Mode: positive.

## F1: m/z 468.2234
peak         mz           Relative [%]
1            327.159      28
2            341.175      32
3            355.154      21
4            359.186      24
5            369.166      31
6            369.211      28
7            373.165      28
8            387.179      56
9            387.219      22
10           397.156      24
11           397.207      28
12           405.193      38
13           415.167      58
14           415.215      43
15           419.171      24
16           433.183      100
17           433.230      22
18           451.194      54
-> Ion C23H34NO9+, likely [M+NH4]+ of C23H30O9; structure open. A better scan would help confirm this. Confidence 0.90. Eluted at 6.5 min.
Fragment ions: 327.159 C20H23O4+; 341.175 C21H25O4+; 355.154 C21H23O5+; 359.186 C21H27O5+; 373.165 C21H25O6+ loss of C2H9NO3; 419.171 C22H27O8+ loss of CH7NO

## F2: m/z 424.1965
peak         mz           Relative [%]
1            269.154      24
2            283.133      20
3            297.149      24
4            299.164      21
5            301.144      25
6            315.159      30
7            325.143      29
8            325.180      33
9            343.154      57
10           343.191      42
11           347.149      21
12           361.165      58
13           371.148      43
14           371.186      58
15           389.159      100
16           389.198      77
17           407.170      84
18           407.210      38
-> Ion C21H30NO8+, likely [M+NH4]+ of C21H26O8; structure open. Confidence 0.93. Eluted at 6.5 min.
Fragment ions: 269.154 C18H21O2+; 283.133 C18H19O3+; 297.149 C19H21O3+; 299.164 C19H23O3+; 301.144 C18H21O4+; 315.159 C19H23O4+; 325.143 C20H21O4+ loss of CH9NO4; 343.154 C20H23O5+ loss of CH7NO3; 347.149 C19H23O6+ loss of C2H7NO2; 361.165 C20H25O6+ loss of CH5NO2; 371.148 C21H23O6+ loss of 2 H2O + NH3; 407.170 C21H27O8+ loss of NH3

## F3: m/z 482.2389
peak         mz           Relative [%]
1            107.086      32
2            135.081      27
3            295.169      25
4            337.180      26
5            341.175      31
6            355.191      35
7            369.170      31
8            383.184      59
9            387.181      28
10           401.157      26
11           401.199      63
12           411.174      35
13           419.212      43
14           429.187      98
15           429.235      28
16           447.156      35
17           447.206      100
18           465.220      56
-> Ion C24H36NO9+, likely [M+NH4]+ of C24H32O9; structure open. Eluted at 6.5 min.

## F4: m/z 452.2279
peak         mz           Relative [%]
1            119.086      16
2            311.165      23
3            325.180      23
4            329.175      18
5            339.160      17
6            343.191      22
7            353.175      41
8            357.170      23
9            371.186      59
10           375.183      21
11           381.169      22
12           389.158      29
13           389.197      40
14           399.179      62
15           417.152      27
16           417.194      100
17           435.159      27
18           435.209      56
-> Ion C23H34NO8+, likely [M+NH4]+ of C23H30O8; structure open. Confidence 0.97. Eluted at 6.6 min.
Fragment ions: 119.086 C9H11+; 311.165 C20H23O3+; 325.180 C21H25O3+; 329.175 C20H25O4+; 339.160 C21H23O4+; 343.191 C21H27O4+; 353.175 C22H25O4+ loss of CH9NO4; 357.170 C21H25O5+ loss of C2H9NO3; 371.186 C22H27O5+ loss of CH7NO3; 381.169 C23H25O5+ loss of H9NO3; 389.197 C22H29O6+ loss of CH5NO2

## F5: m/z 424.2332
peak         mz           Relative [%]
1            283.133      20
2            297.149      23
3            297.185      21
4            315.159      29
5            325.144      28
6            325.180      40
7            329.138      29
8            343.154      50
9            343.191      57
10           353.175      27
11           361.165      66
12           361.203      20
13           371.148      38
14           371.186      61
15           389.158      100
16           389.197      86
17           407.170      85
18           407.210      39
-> Ion C22H34NO7+, likely [M+NH4]+ of C22H30O7; structure open. Confidence 0.89. Eluted at 6.7 min.
Fragment ions: 297.149 C19H21O3+; 297.185 C20H25O2+; 315.159 C19H23O4+; 325.144 C20H21O4+ loss of C2H13NO3; 325.180 C21H25O3+ loss of CH9NO4; 329.138 C19H21O5+ loss of C3H13NO2; 343.154 C20H23O5+ loss of C2H11NO2; 343.191 C21H27O4+ loss of CH7NO3; 353.175 C22H25O4+ loss of H9NO3; 361.165 C20H25O6+ loss of C2H9NO; 371.186 C22H27O5+ loss of 2 H2O + NH3; 389.197 C22H29O6+ loss of H2O + NH3

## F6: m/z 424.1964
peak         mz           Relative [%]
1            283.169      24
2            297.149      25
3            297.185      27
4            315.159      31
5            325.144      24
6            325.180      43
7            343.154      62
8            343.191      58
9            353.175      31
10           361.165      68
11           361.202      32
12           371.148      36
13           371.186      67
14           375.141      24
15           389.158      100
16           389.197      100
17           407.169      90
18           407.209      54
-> Ion C21H30NO8+, likely [M+NH4]+ of C21H26O8; structure open. Confidence 0.92. Eluted at 6.7 min.
Fragment ions: 283.169 C19H23O2+; 297.149 C19H21O3+; 297.185 C20H25O2+; 315.159 C19H23O4+; 325.144 C20H21O4+ loss of CH9NO4; 343.154 C20H23O5+ loss of CH7NO3; 361.165 C20H25O6+ loss of CH5NO2; 407.169 C21H27O8+ loss of NH3

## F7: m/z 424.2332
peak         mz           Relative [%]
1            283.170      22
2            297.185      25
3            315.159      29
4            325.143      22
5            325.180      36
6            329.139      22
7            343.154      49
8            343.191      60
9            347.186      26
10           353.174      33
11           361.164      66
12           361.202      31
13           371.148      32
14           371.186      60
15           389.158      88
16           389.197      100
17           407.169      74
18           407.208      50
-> Ion C22H34NO7+, likely [M+NH4]+ of C22H30O7; structure open. Confidence 0.89. Eluted at 6.8 min.
Fragment ions: 283.170 C19H23O2+; 297.185 C20H25O2+; 315.159 C19H23O4+; 325.143 C20H21O4+ loss of C2H13NO3; 325.180 C21H25O3+ loss of CH9NO4; 329.139 C19H21O5+ loss of C3H13NO2; 343.154 C20H23O5+ loss of C2H11NO2; 343.191 C21H27O4+ loss of CH7NO3; 347.186 C20H27O5+ loss of C2H7NO2; 353.174 C22H25O4+ loss of H9NO3; 361.164 C20H25O6+ loss of C2H9NO; 361.202 C21H29O5+ loss of CH5NO2; 371.186 C22H27O5+ loss of 2 H2O + NH3; 389.197 C22H29O6+ loss of H2O + NH3; 407.208 C22H31O7+ loss of NH3

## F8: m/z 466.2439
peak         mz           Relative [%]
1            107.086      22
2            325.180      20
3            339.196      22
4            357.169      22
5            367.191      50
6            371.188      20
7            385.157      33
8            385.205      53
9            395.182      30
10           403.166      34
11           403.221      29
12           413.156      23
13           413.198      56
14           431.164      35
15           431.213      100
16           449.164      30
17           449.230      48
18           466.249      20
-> The ion is C24H36NO8+. Eluted at 6.8 min.

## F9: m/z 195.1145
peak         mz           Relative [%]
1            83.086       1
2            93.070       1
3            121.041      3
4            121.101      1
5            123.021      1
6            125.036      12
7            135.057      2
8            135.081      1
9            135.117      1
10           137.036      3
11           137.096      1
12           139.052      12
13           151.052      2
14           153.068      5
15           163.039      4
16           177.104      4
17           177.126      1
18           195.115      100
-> Tentatively Octylphosphonic acid, CCCCCCCCP(=O)(O)O or a related isomer (C8H19O3P, [M+H]+). Likely class: Organic phosphonic acids and derivatives. Confidence 0.63. Eluted at 6.8 min.
Fragment ions: 83.086 C6H11+; 93.070 C7H9+; 123.021 C3H8O3P+ loss of C5H12; 125.036 C3H10O3P+ loss of C5H10; 137.036 C4H10O3P+ loss of C4H10; 139.052 C4H12O3P+ loss of C4H8; 151.052 C5H12O3P+ loss of C3H8; 153.068 C5H14O3P+ loss of C3H6; 195.115 precursor
Chance of each structure for C8H19O3P [M+H]+: Octylphosphonic acid, CCCCCCCCP(=O)(O)O: 43%; other: 57%

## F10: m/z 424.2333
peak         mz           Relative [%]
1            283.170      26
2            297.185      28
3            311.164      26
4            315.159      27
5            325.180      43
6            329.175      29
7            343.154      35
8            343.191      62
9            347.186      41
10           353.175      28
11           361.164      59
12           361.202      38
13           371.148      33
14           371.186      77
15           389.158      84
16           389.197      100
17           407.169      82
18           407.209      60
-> Ion C22H34NO7+, likely [M+NH4]+ of C22H30O7; structure open. Confidence 0.89. Eluted at 6.9 min.
Fragment ions: 283.170 C19H23O2+; 297.185 C20H25O2+; 311.164 C20H23O3+; 315.159 C19H23O4+; 325.180 C21H25O3+ loss of CH9NO4; 329.175 C20H25O4+ loss of C2H9NO3; 343.154 C20H23O5+ loss of C2H11NO2; 343.191 C21H27O4+ loss of CH7NO3; 347.186 C20H27O5+ loss of C2H7NO2; 353.175 C22H25O4+ loss of H9NO3; 361.164 C20H25O6+ loss of C2H9NO; 361.202 C21H29O5+ loss of CH5NO2; 371.186 C22H27O5+ loss of 2 H2O + NH3; 389.197 C22H29O6+ loss of H2O + NH3

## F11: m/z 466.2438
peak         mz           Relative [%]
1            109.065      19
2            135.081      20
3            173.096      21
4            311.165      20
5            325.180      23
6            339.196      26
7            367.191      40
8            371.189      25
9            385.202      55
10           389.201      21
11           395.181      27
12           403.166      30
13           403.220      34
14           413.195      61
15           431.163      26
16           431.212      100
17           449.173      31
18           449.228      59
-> The ion is C24H36NO8+. Confidence 0.99. Eluted at 7.0 min.
Fragment ions: 109.065 C7H9O+; 135.081 C9H11O+; 173.096 C12H13O+; 325.180 C21H25O3+; 339.196 C22H27O3+; 367.191 C23H27O4+ loss of CH9NO4; 385.202 C23H29O5+ loss of CH7NO3; 403.220 C19H33NO8+•

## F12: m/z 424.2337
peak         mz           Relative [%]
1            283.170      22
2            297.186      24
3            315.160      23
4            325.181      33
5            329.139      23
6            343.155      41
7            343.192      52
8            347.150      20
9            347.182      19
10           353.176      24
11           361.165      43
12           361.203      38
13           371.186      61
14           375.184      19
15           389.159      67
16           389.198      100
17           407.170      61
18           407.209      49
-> Ion C22H34NO7+, likely [M+NH4]+ of C22H30O7; structure open. Confidence 0.88. Eluted at 7.0 min.
Fragment ions: 283.170 C19H23O2+; 297.186 C20H25O2+; 315.160 C19H23O4+; 325.181 C21H25O3+ loss of CH9NO4; 329.139 C19H21O5+ loss of C3H13NO2; 343.155 C20H23O5+ loss of C2H11NO2; 343.192 C21H27O4+ loss of CH7NO3; 347.150 C19H23O6+ loss of C3H11NO; 353.176 C22H25O4+ loss of H9NO3; 361.165 C20H25O6+ loss of C2H9NO; 371.186 C22H27O5+ loss of 2 H2O + NH3

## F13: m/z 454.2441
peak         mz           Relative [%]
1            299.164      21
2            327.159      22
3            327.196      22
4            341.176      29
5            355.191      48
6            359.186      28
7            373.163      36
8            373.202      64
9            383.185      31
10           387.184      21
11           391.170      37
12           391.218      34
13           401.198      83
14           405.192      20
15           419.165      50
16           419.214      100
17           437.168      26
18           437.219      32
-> Ion C23H36NO8+, likely [M+NH4]+ of C23H32O8; structure open. Confidence 0.95. Eluted at 7.0 min.
Fragment ions: 327.159 C20H23O4+; 327.196 C21H27O3+; 341.176 C21H25O4+; 355.191 C22H27O4+ loss of CH9NO4; 359.186 C21H27O5+ loss of C2H9NO3; 373.202 C22H29O5+ loss of CH7NO3; 383.185 C23H27O5+ loss of H9NO3; 405.192 C22H29O7+ loss of CH7NO

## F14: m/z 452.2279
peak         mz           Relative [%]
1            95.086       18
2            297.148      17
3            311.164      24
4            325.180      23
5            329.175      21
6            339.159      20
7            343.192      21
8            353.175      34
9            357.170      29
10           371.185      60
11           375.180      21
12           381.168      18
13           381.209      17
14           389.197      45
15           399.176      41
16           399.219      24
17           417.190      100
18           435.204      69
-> Ion C23H34NO8+, likely [M+NH4]+ of C23H30O8; structure open. Confidence 0.94. Eluted at 7.0 min.
Fragment ions: 95.086 C7H11+; 311.164 C20H23O3+; 325.180 C21H25O3+; 329.175 C20H25O4+; 339.159 C21H23O4+; 343.192 C21H27O4+; 353.175 C22H25O4+ loss of CH9NO4; 357.170 C21H25O5+ loss of C2H9NO3; 371.185 C22H27O5+ loss of CH7NO3; 375.180 C21H27O6+ loss of C2H7NO2; 389.197 C22H29O6+ loss of CH5NO2

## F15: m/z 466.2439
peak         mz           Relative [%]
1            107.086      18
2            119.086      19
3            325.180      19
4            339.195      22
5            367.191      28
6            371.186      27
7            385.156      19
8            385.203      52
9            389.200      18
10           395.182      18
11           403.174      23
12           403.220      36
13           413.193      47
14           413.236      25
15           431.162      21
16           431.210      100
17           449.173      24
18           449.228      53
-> The ion is C24H36NO8+. Confidence 0.99. Eluted at 7.1 min.
Fragment ions: 107.086 C8H11+; 119.086 C9H11+; 325.180 C21H25O3+; 339.195 C22H27O3+; 367.191 C23H27O4+ loss of CH9NO4; 371.186 C22H27O5+ loss of C2H9NO3; 403.220 C19H33NO8+•

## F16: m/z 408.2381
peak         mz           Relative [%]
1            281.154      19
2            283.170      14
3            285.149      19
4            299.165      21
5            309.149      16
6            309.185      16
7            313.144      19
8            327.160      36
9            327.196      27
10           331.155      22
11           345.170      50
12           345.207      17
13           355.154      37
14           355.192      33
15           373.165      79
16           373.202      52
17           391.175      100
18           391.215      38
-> Ion C22H34NO6+, likely [M+NH4]+ of C22H30O6; structure open. Confidence 0.91. Eluted at 7.1 min.
Fragment ions: 281.154 C19H21O2+; 283.170 C19H23O2+; 299.165 C19H23O3+; 309.149 C20H21O3+ loss of C2H13NO3; 309.185 C21H25O2+ loss of CH9NO4; 313.144 C19H21O4+ loss of C3H13NO2; 327.160 C20H23O4+ loss of C2H11NO2; 327.196 C21H27O3+ loss of CH7NO3; 331.155 C19H23O5+ loss of C3H11NO; 345.170 C20H25O5+ loss of C2H9NO; 345.207 C21H29O4+ loss of CH5NO2; 355.192 C22H27O4+ loss of 2 H2O + NH3; 373.202 C22H29O5+ loss of H2O + NH3

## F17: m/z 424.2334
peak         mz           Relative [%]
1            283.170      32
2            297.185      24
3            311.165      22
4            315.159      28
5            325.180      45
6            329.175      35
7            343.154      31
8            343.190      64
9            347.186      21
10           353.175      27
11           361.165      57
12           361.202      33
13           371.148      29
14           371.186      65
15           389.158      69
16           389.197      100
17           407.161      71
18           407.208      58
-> Ion C22H34NO7+, likely [M+NH4]+ of C22H30O7; structure open. Confidence 0.86. Eluted at 7.1 min.
Fragment ions: 283.170 C19H23O2+; 297.185 C20H25O2+; 311.165 C20H23O3+; 315.159 C19H23O4+; 325.180 C21H25O3+ loss of CH9NO4; 329.175 C20H25O4+ loss of C2H9NO3; 343.154 C20H23O5+ loss of C2H11NO2; 343.190 C21H27O4+ loss of CH7NO3; 347.186 C20H27O5+ loss of C2H7NO2; 353.175 C22H25O4+ loss of H9NO3; 361.165 C20H25O6+ loss of C2H9NO; 361.202 C21H29O5+ loss of CH5NO2; 371.186 C22H27O5+ loss of 2 H2O + NH3; 389.197 C22H29O6+ loss of H2O + NH3; 407.208 C22H31O7+ loss of NH3

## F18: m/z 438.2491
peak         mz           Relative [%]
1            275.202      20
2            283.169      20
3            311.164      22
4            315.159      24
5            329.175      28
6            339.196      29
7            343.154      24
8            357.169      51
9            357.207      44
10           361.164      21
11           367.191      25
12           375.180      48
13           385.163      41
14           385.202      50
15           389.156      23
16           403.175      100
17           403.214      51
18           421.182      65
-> Ion C23H36NO7+, likely [M+NH4]+ of C23H32O7; structure open. Confidence 0.94. Eluted at 7.1 min.
Fragment ions: 275.202 C18H27O2+; 311.164 C20H23O3+; 329.175 C20H25O4+; 339.196 C22H27O3+ loss of CH9NO4; 343.154 C20H23O5+ loss of C3H13NO2; 357.169 C21H25O5+ loss of C2H11NO2; 357.207 C22H29O4+ loss of CH7NO3; 361.164 C20H25O6+ loss of C3H11NO; 367.191 C23H27O4+ loss of H9NO3; 375.180 C21H27O6+ loss of C2H9NO; 385.202 C23H29O5+ loss of 2 H2O + NH3

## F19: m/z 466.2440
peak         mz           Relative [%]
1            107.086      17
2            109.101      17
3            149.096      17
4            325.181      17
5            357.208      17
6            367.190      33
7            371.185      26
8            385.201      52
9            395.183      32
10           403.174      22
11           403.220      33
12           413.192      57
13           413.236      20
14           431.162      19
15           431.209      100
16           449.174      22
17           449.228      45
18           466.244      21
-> The ion is C24H36NO8+. Confidence 0.99. Eluted at 7.2 min.
Fragment ions: 107.086 C8H11+; 109.101 C8H13+; 149.096 C10H13O+; 325.181 C21H25O3+; 367.190 C23H27O4+ loss of CH9NO4; 371.185 C22H27O5+ loss of C2H9NO3; 385.201 C23H29O5+ loss of CH7NO3; 403.220 C19H33NO8+•; 466.244 precursor

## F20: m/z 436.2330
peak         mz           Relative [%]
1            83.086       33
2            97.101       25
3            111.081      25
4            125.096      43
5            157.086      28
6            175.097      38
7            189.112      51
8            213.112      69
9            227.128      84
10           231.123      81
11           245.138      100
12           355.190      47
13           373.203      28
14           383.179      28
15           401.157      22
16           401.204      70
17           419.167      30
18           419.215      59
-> Ion C23H34NO7+, likely [M+NH4]+ of C23H30O7; structure open. Confidence 0.85. Eluted at 7.2 min.
Fragment ions: 83.086 C6H11+; 97.101 C7H13+; 111.081 C7H11O+; 125.096 C8H13O+; 157.086 C8H13O3+; 175.097 C8H15O4+; 189.112 C9H17O4+; 213.112 C11H17O4+; 227.128 C12H19O4+; 231.123 C11H19O5+; 245.138 C12H21O5+; 355.190 C22H27O4+ loss of CH7NO3

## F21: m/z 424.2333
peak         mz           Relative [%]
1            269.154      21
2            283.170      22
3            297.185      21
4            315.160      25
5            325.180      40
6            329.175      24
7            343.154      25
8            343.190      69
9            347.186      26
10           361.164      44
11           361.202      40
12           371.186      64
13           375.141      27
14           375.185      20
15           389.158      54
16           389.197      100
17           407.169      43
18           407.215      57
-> Ion C22H34NO7+, likely [M+NH4]+ of C22H30O7; structure open. Confidence 0.87. Eluted at 7.3 min.
Fragment ions: 283.170 C19H23O2+; 297.185 C20H25O2+; 315.160 C19H23O4+; 325.180 C21H25O3+ loss of CH9NO4; 329.175 C20H25O4+ loss of C2H9NO3; 343.154 C20H23O5+ loss of C2H11NO2; 343.190 C21H27O4+ loss of CH7NO3; 347.186 C20H27O5+ loss of C2H7NO2; 361.164 C20H25O6+ loss of C2H9NO; 361.202 C21H29O5+ loss of CH5NO2; 371.186 C22H27O5+ loss of 2 H2O + NH3; 389.197 C22H29O6+ loss of H2O + NH3

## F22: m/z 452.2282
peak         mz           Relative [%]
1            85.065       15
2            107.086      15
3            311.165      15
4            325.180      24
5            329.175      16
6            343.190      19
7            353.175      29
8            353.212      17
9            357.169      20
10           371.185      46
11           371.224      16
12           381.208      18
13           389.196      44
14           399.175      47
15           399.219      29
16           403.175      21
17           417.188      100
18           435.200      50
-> Ion C23H34NO8+, likely [M+NH4]+ of C23H30O8; structure open. Confidence 0.95. Eluted at 7.3 min.
Fragment ions: 85.065 C5H9O+; 107.086 C8H11+; 311.165 C20H23O3+; 325.180 C21H25O3+; 329.175 C20H25O4+; 343.190 C21H27O4+; 353.175 C22H25O4+ loss of CH9NO4; 357.169 C21H25O5+ loss of C2H9NO3; 371.185 C22H27O5+ loss of CH7NO3; 389.196 C22H29O6+ loss of CH5NO2; 403.175 C22H27O7+ loss of CH7NO

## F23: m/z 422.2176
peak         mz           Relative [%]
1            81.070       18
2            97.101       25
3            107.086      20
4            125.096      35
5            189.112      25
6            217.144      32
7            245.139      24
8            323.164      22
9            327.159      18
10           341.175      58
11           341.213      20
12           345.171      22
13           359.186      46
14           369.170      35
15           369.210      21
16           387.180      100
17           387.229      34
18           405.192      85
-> Ion C22H32NO7+, likely [M+NH4]+ of C22H28O7; structure open. Confidence 0.86. Eluted at 7.3 min.
Fragment ions: 81.070 C6H9+; 97.101 C7H13+; 107.086 C8H11+; 125.096 C8H13O+; 189.112 C9H17O4+; 217.144 C11H21O4+; 245.139 C12H21O5+; 323.164 C21H23O3+ loss of CH9NO4; 327.159 C20H23O4+ loss of C2H9NO3; 341.175 C21H25O4+ loss of CH7NO3; 345.171 C20H25O5+ loss of C2H7NO2; 359.186 C21H27O5+ loss of CH5NO2; 369.170 C22H25O5+ loss of 2 H2O + NH3; 387.180 C22H27O6+ loss of H2O + NH3; 405.192 C22H29O7+ loss of NH3

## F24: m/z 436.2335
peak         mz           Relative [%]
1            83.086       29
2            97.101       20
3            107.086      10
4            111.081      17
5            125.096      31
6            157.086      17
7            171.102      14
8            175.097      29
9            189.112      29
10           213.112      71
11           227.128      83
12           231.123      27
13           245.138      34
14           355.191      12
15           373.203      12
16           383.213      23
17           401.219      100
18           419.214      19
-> Tentative composition C23H34NO7+. A better scan would help confirm this. Confidence 0.88. Eluted at 7.3 min.
Fragment ions: 83.086 C6H11+; 97.101 C7H13+; 107.086 C8H11+; 111.081 C7H11O+; 125.096 C8H13O+; 157.086 C8H13O3+; 171.102 C9H15O3+; 175.097 C8H15O4+; 189.112 C9H17O4+; 213.112 C11H17O4+; 227.128 C12H19O4+; 231.123 C11H19O5+; 245.138 C12H21O5+; 355.191 C22H27O4+ loss of CH7NO3; 401.219 C23H31NO5+•

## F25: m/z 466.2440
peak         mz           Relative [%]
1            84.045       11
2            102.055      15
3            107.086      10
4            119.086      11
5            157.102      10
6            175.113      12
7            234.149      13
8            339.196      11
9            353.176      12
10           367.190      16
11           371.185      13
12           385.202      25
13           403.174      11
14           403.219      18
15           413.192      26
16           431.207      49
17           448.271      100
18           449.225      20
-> Ion C24H36NO8+, likely [M+NH4]+ of C24H32O8; structure open. Confidence 0.85. Eluted at 7.3 min.
Fragment ions: 107.086 C8H11+; 119.086 C9H11+; 157.102 C12H13+; 175.113 C12H15O+; 234.149 C14H20NO2+; 339.196 C22H27O3+; 353.176 C22H25O4+; 367.190 C23H27O4+ loss of CH9NO4; 385.202 C23H29O5+ loss of CH7NO3; 431.207 C24H31O7+ loss of H2O + NH3

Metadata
Source given for the study: Ocean Environmental Samples
MS platform: Q Exactive
Study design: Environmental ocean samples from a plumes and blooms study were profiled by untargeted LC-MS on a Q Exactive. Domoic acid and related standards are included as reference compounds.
Method: Q Exactive LC-MS
Data set: 220420 PlumesBlooms EnvMetabOrbi
MassIVE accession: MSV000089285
